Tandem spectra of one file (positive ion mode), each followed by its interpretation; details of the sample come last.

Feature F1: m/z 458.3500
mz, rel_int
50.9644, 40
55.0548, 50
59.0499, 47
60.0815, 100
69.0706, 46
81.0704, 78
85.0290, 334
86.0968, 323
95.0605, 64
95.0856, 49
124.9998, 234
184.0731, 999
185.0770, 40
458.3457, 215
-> Fragments with one fitting formula: 95.0605 C5H7N2+, 86.0968 C5H12N+, 85.0290 C4H5O2+, 81.0704 C6H9+, 60.0815 C3H10N+. Possible markers: 85.0290 (the acylcarnitine marker). No confident formula. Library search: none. Retention time: 5.9 min.

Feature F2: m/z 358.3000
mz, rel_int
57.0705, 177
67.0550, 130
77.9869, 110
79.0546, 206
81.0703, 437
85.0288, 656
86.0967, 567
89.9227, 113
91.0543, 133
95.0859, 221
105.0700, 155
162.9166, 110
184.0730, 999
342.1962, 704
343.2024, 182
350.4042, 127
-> Fragments with one fitting formula: 105.0700 C8H9+, 95.0859 C7H11+, 91.0543 C7H7+, 86.0967 C5H12N+, 85.0288 C4H5O2+, 81.0703 C6H9+, 79.0546 C6H7+, 67.0550 C5H7+, 57.0705 C4H9+. No confident formula. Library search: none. Retention time: 5.9 min.

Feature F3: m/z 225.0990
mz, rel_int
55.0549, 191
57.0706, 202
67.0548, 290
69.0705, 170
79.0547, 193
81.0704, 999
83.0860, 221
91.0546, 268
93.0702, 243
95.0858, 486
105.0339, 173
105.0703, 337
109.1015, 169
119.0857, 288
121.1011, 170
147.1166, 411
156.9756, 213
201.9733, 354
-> Fragments with one fitting formula: 119.0857 C9H11+, 109.1015 C8H13+, 105.0703 C8H9+, 95.0858 C7H11+, 93.0702 C7H9+, 91.0546 C7H7+, 83.0860 C6H11+, 81.0704 C6H9+, 79.0547 C6H7+, 69.0705 C5H9+, 67.0548 C5H7+, 57.0706 C4H9+, 55.0549 C4H7+. Possible markers: 91.0546 (benzyl or tropylium). No confident formula. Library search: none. Retention time: 5.9 min.

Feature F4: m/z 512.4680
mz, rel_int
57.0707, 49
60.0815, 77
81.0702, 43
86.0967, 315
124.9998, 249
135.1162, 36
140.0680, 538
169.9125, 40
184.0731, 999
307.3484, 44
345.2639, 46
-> Fragments with one fitting formula: 86.0967 C5H12N+, 60.0815 C3H10N+. No confident formula. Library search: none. Retention time: 5.9 min.

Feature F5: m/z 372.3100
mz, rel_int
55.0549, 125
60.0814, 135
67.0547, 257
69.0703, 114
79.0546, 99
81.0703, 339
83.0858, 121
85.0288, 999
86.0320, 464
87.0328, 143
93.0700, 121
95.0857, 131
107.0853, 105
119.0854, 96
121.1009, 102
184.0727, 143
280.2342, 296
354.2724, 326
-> Fragments with one fitting formula: 95.0857 C7H11+, 93.0700 C7H9+, 85.0288 C4H5O2+, 83.0858 C6H11+, 81.0703 C6H9+, 79.0546 C6H7+, 69.0703 C5H9+, 67.0547 C5H7+, 60.0814 C3H10N+, 55.0549 C4H7+. Possible markers: 85.0288 (the acylcarnitine marker). No confident formula. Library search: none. Retention time: 5.8 min.

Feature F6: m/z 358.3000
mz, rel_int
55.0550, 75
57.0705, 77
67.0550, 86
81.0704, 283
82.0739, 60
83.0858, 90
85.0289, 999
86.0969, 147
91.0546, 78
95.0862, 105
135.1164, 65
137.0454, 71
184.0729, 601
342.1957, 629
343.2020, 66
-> Fragments with one fitting formula: 95.0862 C7H11+, 91.0546 C7H7+, 86.0969 C5H12N+, 85.0289 C4H5O2+, 83.0858 C6H11+, 81.0704 C6H9+, 67.0550 C5H7+, 57.0705 C4H9+, 55.0550 C4H7+. No confident formula. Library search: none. Retention time: 5.8 min.

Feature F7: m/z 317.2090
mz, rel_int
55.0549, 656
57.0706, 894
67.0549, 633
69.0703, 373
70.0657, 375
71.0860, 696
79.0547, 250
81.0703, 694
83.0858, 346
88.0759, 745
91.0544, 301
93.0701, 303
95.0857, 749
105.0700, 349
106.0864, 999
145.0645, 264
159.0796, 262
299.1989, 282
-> Losses from the precursor: H2O to 299.1989. Formula candidates: C15H29N2O5+ 0.54. Top candidate: [M+H]+ of C15H28N2O5. Under C15H29N2O5+: main product ions: 299.1989 C15H27N2O4+, 159.0796 C11H11O+, 145.0645 C10H9O+, 106.0864 C4H12NO2+, 105.0700 C8H9+, 95.0857 C7H11+, 93.0701 C7H9+, 91.0544 C7H7+, 88.0759 C4H10NO+, 83.0858 C6H11+, 81.0703 C6H9+, 79.0547 C6H7+, 71.0860 C5H11+, 70.0657 C4H8N+, 69.0703 C5H9+, 67.0549 C5H7+, 57.0706 C4H9+, 55.0549 C4H7+. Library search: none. Retention time: 5.9 min.

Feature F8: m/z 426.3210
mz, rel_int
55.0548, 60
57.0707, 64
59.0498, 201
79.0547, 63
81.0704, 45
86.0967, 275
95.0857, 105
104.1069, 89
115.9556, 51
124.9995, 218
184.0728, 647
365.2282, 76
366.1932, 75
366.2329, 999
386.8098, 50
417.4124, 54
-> Fragments with one fitting formula: 104.1069 C5H14NO+, 95.0857 C7H11+, 86.0967 C5H12N+, 79.0547 C6H7+, 59.0498 C3H7O+, 57.0707 C4H9+, 55.0548 C4H7+. No confident formula. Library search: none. Retention time: 5.9 min.

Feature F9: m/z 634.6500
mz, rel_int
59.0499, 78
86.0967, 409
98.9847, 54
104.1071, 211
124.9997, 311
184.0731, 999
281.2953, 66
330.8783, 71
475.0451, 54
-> Fragments with one fitting formula: 104.1071 C5H14NO+, 86.0967 C5H12N+, 59.0499 C3H7O+. Possible markers: 104.1071 (choline). No confident formula. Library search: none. Retention time: 5.8 min.

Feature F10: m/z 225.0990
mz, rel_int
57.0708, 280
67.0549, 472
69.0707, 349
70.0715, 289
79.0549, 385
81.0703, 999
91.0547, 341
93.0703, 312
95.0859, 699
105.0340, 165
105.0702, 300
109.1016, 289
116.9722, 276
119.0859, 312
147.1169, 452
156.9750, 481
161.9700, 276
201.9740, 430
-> Fragments with one fitting formula: 119.0859 C9H11+, 109.1016 C8H13+, 105.0702 C8H9+, 95.0859 C7H11+, 93.0703 C7H9+, 91.0547 C7H7+, 81.0703 C6H9+, 79.0549 C6H7+, 69.0707 C5H9+, 67.0549 C5H7+, 57.0708 C4H9+. Possible markers: 91.0547 (benzyl or tropylium). No confident formula. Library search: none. Retention time: 5.9 min.

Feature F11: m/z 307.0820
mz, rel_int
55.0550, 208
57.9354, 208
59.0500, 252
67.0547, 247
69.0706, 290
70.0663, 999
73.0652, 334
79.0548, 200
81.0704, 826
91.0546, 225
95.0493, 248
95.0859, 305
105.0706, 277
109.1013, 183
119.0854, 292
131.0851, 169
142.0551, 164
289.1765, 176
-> Fragments with one fitting formula: 109.1013 C8H13+, 105.0706 C8H9+, 95.0859 C7H11+, 91.0546 C7H7+, 81.0704 C6H9+, 79.0548 C6H7+, 70.0663 C4H8N+, 69.0706 C5H9+, 67.0547 C5H7+, 59.0500 C3H7O+, 55.0550 C4H7+. Possible markers: 91.0546 (benzyl or tropylium), 70.0663 (proline immonium). No confident formula. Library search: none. Retention time: 5.9 min.

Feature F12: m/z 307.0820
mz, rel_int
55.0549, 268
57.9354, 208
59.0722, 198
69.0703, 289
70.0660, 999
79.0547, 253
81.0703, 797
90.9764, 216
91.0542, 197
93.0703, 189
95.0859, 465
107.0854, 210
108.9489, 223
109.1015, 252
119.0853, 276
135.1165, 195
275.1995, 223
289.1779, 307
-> Best ion formula, uncertain: C16H11N4O3+. This spectrum alone may not be enough to confirm it. Retention time: 5.9 min.

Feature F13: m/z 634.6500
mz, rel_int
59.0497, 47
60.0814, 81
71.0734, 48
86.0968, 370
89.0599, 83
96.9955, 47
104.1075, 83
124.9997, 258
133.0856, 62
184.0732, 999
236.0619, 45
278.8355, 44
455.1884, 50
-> Fragments with one fitting formula: 104.1075 C5H14NO+, 89.0599 C4H9O2+, 86.0968 C5H12N+, 60.0814 C3H10N+. No confident formula. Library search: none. Retention time: 5.9 min.

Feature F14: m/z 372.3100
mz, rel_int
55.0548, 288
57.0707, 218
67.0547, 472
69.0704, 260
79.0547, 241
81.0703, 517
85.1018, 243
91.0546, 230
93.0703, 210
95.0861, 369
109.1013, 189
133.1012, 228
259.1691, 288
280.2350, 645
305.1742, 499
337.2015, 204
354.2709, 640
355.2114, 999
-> Best ion formula, uncertain: C21H42NO4+. This scan alone may not settle the call. Retention time: 5.9 min.
Annotated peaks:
133.1012 = C10H13+
109.1013 = C8H13+
95.0861 = C7H11+
93.0703 = C7H9+
91.0546 = C7H7+
85.1018 = C6H13+
81.0703 = C6H9+
79.0547 = C6H7+
69.0704 = C5H9+
67.0547 = C5H7+
57.0707 = C4H9+
55.0548 = C4H7+

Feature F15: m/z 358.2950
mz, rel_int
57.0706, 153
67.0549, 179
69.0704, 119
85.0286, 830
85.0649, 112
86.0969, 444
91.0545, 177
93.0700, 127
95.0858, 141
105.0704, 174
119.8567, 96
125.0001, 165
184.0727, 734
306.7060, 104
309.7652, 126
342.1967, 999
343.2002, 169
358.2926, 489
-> Fragments with one fitting formula: 105.0704 C8H9+, 95.0858 C7H11+, 93.0700 C7H9+, 91.0545 C7H7+, 86.0969 C5H12N+, 85.0286 C4H5O2+, 69.0704 C5H9+, 67.0549 C5H7+, 57.0706 C4H9+. Possible markers: 91.0545 (benzyl or tropylium). No confident formula. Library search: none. Retention time: 5.9 min.

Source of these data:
Organism or sample type: Papio
MS platform: Q Exactive
Preparation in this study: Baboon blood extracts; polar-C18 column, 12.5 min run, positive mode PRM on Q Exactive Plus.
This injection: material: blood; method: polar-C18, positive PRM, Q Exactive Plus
Data set: Massive UTEP BB Pos PRM 04192019
